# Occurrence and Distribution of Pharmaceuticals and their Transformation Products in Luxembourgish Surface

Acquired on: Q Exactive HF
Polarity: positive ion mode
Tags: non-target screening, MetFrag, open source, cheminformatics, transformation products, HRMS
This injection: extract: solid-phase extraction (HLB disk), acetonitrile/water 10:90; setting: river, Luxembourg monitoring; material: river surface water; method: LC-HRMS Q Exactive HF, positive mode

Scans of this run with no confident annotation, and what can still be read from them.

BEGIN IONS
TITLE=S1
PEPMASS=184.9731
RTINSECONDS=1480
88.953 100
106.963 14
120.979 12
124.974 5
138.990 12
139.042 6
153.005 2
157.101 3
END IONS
Likely inorganic or metal-containing ion. Estimated probability 0.80.

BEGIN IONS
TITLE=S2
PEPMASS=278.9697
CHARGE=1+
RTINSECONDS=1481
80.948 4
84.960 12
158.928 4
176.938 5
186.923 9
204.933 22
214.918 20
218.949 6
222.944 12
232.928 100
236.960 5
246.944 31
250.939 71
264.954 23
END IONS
Likely inorganic or metal-containing ion. Estimated probability 0.80.

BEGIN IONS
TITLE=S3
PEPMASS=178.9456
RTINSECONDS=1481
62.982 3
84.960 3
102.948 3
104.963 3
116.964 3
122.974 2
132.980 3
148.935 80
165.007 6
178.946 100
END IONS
Likely inorganic or metal-containing ion. Estimated probability 0.80.

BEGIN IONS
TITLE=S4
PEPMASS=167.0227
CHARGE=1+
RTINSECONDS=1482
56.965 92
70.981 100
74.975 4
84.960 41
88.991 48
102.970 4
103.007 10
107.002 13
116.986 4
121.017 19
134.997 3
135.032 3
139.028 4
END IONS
Likely inorganic or metal-containing ion. Estimated probability 0.80.

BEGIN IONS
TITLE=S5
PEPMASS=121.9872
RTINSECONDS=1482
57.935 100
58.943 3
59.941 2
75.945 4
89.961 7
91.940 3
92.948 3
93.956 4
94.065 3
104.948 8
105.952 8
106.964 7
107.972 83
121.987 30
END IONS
Likely inorganic or metal-containing ion. Estimated probability 0.80.

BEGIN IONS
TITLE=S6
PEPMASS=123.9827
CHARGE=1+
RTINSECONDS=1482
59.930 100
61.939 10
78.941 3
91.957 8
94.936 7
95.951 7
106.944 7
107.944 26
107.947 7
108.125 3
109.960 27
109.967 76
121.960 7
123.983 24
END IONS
Likely inorganic or metal-containing ion. Estimated probability 0.80.

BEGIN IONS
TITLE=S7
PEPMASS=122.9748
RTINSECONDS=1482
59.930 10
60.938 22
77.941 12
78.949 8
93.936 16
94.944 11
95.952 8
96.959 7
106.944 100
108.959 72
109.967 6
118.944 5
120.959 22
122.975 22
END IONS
Likely inorganic or metal-containing ion. Estimated probability 0.80.

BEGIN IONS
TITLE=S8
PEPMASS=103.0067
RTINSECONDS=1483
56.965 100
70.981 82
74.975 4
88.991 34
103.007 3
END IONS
Likely calcium adduct ion: CaC2H7O2+. Estimated probability 0.87.
